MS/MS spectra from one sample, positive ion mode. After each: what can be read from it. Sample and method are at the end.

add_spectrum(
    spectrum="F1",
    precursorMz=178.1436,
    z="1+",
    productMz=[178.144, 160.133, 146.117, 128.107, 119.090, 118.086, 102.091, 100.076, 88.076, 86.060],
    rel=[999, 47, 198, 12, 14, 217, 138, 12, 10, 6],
    annotation=["C8H20NO3+ precursor", "C8H18NO2+", "C7H16NO2+", "C7H14NO+", "", "C5H12NO2+", "C5H12NO+", "C5H10NO+", "C4H10NO+", ""]
)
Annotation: Tentatively 2-[2-hydroxyethyl(3-methoxypropyl)amino]ethanol, COCCCN(CCO)CCO (C8H19NO3, [M+H]+). Class: Organonitrogen compounds. tR 19 s.
Possible structures for C8H19NO3 [M+H]+ (probability): 2-[2-hydroxyethyl(3-methoxypropyl)amino]ethanol, COCCCN(CCO)CCO 63%; none of these 37%

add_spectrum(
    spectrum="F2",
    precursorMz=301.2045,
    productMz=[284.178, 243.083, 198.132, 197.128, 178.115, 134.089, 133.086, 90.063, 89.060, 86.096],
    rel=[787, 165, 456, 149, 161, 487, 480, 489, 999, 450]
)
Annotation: The ion is C12H30NO7+. What was isolated is the M+1 isotope of that ion. tR 92 s.

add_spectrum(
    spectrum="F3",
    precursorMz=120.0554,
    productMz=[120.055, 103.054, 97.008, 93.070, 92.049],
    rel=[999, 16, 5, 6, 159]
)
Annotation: The ion is C6H6N3+. tR 103 s.

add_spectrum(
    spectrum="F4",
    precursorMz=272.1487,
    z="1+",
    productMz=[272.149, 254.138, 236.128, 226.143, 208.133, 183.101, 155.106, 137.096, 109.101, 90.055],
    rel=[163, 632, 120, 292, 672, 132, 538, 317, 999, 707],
    annotation=["C13H22NO5+ precursor", "C13H20NO4+", "C13H18NO3+", "C12H20NO3+", "C12H18NO2+", "C10H15O3+", "C9H15O2+", "C9H13O+", "C8H13+", "C3H8NO2+"]
)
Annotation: Tentatively CC(NC(=O)C1CCC(C)(C(=O)O)C1(C)C)C(=O)O or a related isomer (C13H21NO5, [M+H]+). tR 130 s.
Possible structures for C13H21NO5 [M+H]+ (probability): CC(NC(=O)C1CCC(C)(C(=O)O)C1(C)C)C(=O)O 31%; none of these 69%

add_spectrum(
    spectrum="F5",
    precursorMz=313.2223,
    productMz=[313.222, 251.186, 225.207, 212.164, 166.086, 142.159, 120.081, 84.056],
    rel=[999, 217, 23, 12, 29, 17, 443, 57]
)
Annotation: Formula candidates: C15H29N4O3+, score 0.82. The first would be C15H28N4O3 as [M+H]+. Under C15H29N4O3+: peaks explained: 251.186 C13H23N4O+, 225.207 C12H25N4+, 166.086 C9H12NO2+, 120.081 C8H10N+, 84.056 C3H6N3+. tR 135 s.

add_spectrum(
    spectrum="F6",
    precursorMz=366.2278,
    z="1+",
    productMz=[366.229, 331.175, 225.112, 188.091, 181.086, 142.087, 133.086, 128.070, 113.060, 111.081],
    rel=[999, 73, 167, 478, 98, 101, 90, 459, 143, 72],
    annotation=["C20H32NO5+ precursor", "", "C12H17O4+", "C8H14NO4+", "C10H13O3+", "C7H12NO2+", "", "C6H10NO2+", "C6H9O2+", "C7H11O+"]
)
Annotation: Ion formula probably C20H32NO5+. tR 146 s.

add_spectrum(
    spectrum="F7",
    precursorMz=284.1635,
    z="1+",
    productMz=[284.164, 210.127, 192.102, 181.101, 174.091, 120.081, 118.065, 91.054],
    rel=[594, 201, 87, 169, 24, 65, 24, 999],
    annotation=["C18H22NO2+ precursor", "C15H16N+ (piece *CN(Cc1ccccc1)Cc1ccccc1)", "C11H14NO2+ (piece *N(Cc1ccccc1)CC(C)C(=O)O)", "C14H13+", "", "C8H10N+", "", "C7H7+ benzyl/tropylium"]
)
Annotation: [M+H]+ of C18H21NO2, probably 3-(dibenzylamino)-2-methylpropanoic acid, CC(CN(Cc1ccccc1)Cc1ccccc1)C(=O)O. Class: Benzene and substituted derivatives. tR 162 s.
Possible structures for C18H21NO2 [M+H]+ (probability): 3-(dibenzylamino)-2-methylpropanoic acid, CC(CN(Cc1ccccc1)Cc1ccccc1)C(=O)O 72%; none of these 28%

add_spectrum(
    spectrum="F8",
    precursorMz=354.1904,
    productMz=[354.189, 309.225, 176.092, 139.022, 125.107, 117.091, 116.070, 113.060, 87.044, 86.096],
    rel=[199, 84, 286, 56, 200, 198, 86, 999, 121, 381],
    annotation=["C18H28NO6+ precursor", "", "C7H14NO4+", "", "", "C6H13O2+", "C5H10NO2+", "C6H9O2+", "C4H7O2+", "C5H12N+"]
)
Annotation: Ion formula probably C18H28NO6+. tR 163 s.
Possible structures for C18H27NO6 [M+H]+ (probability): C=C(C)C(=O)OCCN(CCOC(=O)C(=C)C)CCOC(=O)C(=C)C 46%; none of these 54%

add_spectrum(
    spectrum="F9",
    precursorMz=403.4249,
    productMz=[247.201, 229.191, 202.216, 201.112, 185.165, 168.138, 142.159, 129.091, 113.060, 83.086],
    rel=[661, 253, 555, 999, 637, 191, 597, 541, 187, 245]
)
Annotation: The ion at 202.216 would be the monomer if this is a proton-bound dimer. Small ions: 168.138 C10H18NO+, 142.159 C9H20N+, 129.091 C7H13O2+, 113.060 C6H9O2+, 83.086 C6H11+. tR 172 s.

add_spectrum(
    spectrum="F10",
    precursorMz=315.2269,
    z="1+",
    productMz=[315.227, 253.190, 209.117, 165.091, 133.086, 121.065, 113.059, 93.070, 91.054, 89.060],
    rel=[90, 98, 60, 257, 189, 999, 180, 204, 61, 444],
    annotation=["C16H31N2O4+ precursor", "C14H25N2O2+", "", "C10H13O2+", "", "C8H9O+", "C6H9O2+", "C7H9+", "C7H7+", ""]
)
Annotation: C16H31N2O4+; most likely C16H30N2O4 as [M+H]+. No structure assigned. This scan alone may not settle the call. tR 181 s.

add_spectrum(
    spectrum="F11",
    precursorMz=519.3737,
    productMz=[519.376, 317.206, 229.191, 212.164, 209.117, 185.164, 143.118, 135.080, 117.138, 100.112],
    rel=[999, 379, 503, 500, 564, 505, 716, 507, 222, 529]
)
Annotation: Small ions: 143.118 C7H15N2O+, 135.080 C9H11O+, 117.138 C6H17N2+, 100.112 C6H14N+. Formula candidates: C25H51N4O7+, score 0.24. tR 181 s.

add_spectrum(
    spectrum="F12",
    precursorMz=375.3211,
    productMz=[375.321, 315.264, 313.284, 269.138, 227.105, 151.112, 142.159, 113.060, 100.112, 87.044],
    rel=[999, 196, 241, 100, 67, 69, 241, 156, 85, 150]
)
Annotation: Small ions: 151.112 C10H15O+, 142.159 C9H20N+, 113.060 C6H9O2+, 100.112 C6H14N+, 87.044 C4H7O2+. Formula candidates: C20H43N2O4+, score 0.33. tR 189 s.

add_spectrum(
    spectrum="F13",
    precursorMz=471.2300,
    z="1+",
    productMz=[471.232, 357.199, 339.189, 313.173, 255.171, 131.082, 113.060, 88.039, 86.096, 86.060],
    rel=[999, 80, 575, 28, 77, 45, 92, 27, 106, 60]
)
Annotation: Precursor loses C5H8O4 to 339.189. Small ions: 131.082 C5H11N2O2+, 113.060 C6H9O2+, 86.096 C5H12N+, 86.060 C4H8NO+. tR 195 s.

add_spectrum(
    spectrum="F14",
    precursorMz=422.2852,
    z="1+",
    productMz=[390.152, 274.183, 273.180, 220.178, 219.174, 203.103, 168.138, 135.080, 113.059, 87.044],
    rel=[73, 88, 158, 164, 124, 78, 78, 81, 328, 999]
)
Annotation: Small ions: 168.138 C10H18NO+, 135.080 C9H11O+, 113.059 C6H9O2+, 87.044 C4H7O2+. tR 195 s.

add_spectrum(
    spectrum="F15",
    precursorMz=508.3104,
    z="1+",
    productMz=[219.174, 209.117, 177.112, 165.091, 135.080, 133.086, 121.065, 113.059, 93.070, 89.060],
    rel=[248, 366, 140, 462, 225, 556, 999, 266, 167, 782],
    annotation=["C15H23O+", "C12H17O3+ (piece *CCOCCOCCOc1ccccc1)", "C8H17O4+ (piece *CCOCCOCCOCCO)", "C10H13O2+ (piece *CCOCCOc1ccccc1)", "C9H11O+", "C6H13O3+ (piece *CCOCCOCCO)", "C8H9O+ (piece *CCOc1ccccc1)", "C6H9O2+", "C7H9+", "C4H9O2+ (piece *CCOCCO)"]
)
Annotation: [M+NH4]+ of C24H42O10, probably OCCOCCOCCOCCOCCOCCOCCOCCOCCOc1ccccc1. Class: Phenol ethers. tR 198 s.
Possible structures for C24H42O10 [M+NH4]+ (probability): OCCOCCOCCOCCOCCOCCOCCOCCOCCOc1ccccc1 74%; none of these 26%

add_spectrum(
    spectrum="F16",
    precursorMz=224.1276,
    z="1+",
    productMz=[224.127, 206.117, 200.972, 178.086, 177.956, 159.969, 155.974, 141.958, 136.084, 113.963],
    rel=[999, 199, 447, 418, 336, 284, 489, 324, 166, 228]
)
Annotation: The ion is C12H18NO3+. This scan alone may not settle the call. Much of the strong signal is not assigned to this ion. tR 200 s.

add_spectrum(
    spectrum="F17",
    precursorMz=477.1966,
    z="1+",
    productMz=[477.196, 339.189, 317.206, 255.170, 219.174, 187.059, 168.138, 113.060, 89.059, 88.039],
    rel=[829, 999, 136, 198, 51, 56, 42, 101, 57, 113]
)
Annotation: Small ions: 113.060 C6H9O2+, 89.059 C4H9O2+, 88.039 C3H6NO2+. tR 201 s.

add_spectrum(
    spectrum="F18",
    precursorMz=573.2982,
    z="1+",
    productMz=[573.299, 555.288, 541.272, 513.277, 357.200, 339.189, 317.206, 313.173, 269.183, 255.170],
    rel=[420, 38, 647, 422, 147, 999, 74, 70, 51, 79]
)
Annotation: Precursor loses CH4O to 541.272, C2H4O2 to 513.277. Formula candidates: C25H46N2NaO11+, score 0.13. tR 202 s.

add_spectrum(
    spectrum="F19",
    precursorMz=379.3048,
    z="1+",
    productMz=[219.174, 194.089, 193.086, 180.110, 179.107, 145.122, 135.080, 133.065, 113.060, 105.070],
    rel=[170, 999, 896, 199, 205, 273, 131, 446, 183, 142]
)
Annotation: Small ions: 145.122 C8H17O2+, 135.080 C9H11O+, 113.060 C6H9O2+, 105.070 C8H9+. tR 204 s.

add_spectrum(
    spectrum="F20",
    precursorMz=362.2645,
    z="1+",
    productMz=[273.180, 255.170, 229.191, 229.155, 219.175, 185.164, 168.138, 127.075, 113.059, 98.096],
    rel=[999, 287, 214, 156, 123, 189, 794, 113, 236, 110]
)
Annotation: Small ions: 168.138 C10H18NO+, 127.075 C7H11O2+, 113.059 C6H9O2+, 98.096 C6H12N+. Formula candidates: C17H36N3O5+, score 0.28. tR 210 s.

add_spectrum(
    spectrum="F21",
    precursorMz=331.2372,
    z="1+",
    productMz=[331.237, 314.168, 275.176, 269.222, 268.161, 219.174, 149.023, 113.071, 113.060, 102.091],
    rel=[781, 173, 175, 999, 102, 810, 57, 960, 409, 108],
    annotation=["C20H31N2O2+ precursor", "", "C16H23N2O2+", "", "", "C15H23O+", "", "C5H9N2O+", "C6H9O2+", "C5H12NO+"]
)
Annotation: C20H31N2O2+; most likely C20H30N2O2 as [M+H]+. No structure assigned. tR 215 s.

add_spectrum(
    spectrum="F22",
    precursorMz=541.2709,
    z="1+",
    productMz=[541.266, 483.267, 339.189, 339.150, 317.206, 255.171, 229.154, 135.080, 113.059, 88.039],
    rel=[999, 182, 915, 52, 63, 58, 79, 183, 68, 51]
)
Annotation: Small ions: 135.080 C9H11O+, 113.059 C6H9O2+, 88.039 C3H6NO2+. Formula candidates: C21H41N4O12+, score 0.10. tR 219 s.

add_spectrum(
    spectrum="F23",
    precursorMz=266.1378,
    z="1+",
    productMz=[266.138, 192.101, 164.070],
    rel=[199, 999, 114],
    annotation=["C14H20NO4+ precursor", "C11H14NO2+", "C9H10NO2+"]
)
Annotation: The ion is C14H20NO4+. This scan alone may not settle the call. tR 229 s.

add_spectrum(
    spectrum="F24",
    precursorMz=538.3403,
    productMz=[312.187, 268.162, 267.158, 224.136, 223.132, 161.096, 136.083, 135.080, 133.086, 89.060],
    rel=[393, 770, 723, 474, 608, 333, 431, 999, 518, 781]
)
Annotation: Small ions: 135.080 C9H11O+, 133.086 C6H13O3+, 89.060 C4H9O2+. tR 234 s.

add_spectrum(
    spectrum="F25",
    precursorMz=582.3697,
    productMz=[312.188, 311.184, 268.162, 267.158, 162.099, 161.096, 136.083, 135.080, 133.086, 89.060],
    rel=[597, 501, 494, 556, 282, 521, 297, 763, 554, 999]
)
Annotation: Small ions: 135.080 C9H11O+, 133.086 C6H13O3+, 89.060 C4H9O2+. tR 236 s.

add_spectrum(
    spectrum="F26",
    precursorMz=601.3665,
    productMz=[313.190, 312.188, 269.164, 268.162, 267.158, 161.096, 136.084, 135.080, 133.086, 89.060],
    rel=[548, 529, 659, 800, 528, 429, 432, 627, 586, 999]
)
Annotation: Small ions: 135.080 C9H11O+, 133.086 C6H13O3+, 89.060 C4H9O2+. tR 236 s.

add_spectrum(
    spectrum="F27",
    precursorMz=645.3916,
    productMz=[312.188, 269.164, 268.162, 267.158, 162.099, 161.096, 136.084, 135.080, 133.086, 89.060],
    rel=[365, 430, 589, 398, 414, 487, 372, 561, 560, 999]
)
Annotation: Small ions: 135.080 C9H11O+, 133.086 C6H13O3+, 89.060 C4H9O2+. tR 237 s.

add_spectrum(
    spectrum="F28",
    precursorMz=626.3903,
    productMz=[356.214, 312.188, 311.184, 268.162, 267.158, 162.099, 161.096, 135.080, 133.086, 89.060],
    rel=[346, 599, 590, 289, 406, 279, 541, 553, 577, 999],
    annotation=["", "C24H24+•", "C17H27O5+", "", "C15H23O4+", "", "C11H13O+", "C9H11O+", "C6H13O3+", "C4H9O2+"]
)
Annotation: Ion formula probably C33H56NO10+. The call may need more than this one scan. tR 238 s.

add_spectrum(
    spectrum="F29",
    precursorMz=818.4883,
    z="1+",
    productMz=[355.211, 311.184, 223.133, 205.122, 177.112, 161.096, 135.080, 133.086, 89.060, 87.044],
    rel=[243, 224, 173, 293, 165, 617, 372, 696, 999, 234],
    annotation=["C19H31O6+", "C17H27O5+", "C13H19O3+", "C13H17O2+", "C8H17O4+", "C11H13O+", "C9H11O+", "C6H13O3+", "C4H9O2+", "C4H7O2+"]
)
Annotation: Ion formula probably C41H72NO15+. tR 242 s.

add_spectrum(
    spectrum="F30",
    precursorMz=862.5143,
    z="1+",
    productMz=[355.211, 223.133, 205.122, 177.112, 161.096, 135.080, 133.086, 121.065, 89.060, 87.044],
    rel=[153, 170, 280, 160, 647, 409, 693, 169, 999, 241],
    annotation=["C19H31O6+", "C13H19O3+", "C13H17O2+", "C8H17O4+", "C11H13O+", "C9H11O+", "C6H13O3+", "C8H9O+", "C4H9O2+", "C4H7O2+"]
)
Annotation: C43H76NO16+; most likely C43H72O16 as [M+NH4]+. No structure assigned. tR 243 s.
Possible structures for C43H72O16 [M+NH4]+ (probability): CC(C)(c1ccc(OCCOCCOCCOCCOCCOCCOCCO)cc1)c1ccc(OCCOCCOCCOCCOCCOCCOCCO)cc1 43%; CC(C)(c1ccc(OCCOCCOCCOCCOCCOCCO)cc1)c1ccc(OCCOCCOCCOCCOCCOCCOCCOCCO)cc1 (in silico) 6%; none of these 51%

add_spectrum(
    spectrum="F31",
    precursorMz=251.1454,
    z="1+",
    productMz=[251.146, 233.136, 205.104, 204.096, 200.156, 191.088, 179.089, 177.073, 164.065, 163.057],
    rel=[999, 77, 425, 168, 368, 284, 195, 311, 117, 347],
    annotation=["C15H23OS+ precursor", "C15H21S+", "C13H17S+", "C13H16S+•", "C15H20+•", "C12H15S+", "C11H15S+", "C11H13S+", "C10H12S+•", "C10H11S+"]
)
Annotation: Ion formula probably C15H23OS+. tR 255 s.

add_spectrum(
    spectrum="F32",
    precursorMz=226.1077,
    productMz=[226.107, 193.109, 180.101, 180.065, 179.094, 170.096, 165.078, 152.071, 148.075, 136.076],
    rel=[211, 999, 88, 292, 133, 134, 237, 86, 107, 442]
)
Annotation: Precursor loses C2H6O to 180.065. Formula candidates: C11H16NO4+, score 0.81. The first would be C11H15NO4 as [M+H]+. Under C11H16NO4+: peaks explained: 180.101 C10H14NO2+, 180.065 C9H10NO3+, 152.071 C8H10NO2+, 148.075 C9H10NO+, 136.076 C8H10NO+. tR 256 s.

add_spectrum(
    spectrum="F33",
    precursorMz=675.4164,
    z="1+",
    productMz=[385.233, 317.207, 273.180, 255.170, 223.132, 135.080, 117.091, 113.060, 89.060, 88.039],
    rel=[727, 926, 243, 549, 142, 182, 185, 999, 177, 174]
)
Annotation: Small ions: 135.080 C9H11O+, 117.091 C6H13O2+, 113.060 C6H9O2+, 89.060 C4H9O2+, 88.039 C3H6NO2+. tR 271 s.

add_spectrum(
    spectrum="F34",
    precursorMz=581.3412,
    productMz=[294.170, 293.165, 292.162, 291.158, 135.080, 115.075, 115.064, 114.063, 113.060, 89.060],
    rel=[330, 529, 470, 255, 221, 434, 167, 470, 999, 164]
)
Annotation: Small ions: 135.080 C9H11O+, 115.075 C6H11O2+, 113.060 C6H9O2+, 89.060 C4H9O2+. tR 298 s.

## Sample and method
Sample origin: Homo sapiens
Acquired on: Q Exactive
Clinical group: no disease reported
Material: tooth powder
Method: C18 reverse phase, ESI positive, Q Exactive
Extract: methanol-water (1:1)
Study: phase2 1000 teeth
Accession: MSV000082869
